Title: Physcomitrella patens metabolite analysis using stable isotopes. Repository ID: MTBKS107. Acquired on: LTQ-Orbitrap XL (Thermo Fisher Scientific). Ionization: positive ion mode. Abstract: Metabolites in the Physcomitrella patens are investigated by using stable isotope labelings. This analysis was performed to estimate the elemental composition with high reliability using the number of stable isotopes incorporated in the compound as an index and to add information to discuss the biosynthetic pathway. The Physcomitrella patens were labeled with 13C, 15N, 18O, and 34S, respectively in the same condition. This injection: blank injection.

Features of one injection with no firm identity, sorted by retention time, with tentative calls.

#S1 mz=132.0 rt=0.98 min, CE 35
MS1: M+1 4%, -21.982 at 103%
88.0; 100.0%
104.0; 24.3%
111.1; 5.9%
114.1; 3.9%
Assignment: Reads as inorganic or metal-containing ion. This scan alone may not settle the call.

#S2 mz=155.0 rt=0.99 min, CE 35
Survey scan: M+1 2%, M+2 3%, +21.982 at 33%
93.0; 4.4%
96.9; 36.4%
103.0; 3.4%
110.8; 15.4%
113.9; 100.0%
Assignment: Reads as inorganic or metal-containing ion.

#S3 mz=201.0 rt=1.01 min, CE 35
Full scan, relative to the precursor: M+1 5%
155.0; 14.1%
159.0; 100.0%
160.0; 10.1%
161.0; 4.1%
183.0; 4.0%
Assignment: Reads as inorganic or metal-containing ion. This scan alone may not settle the call.
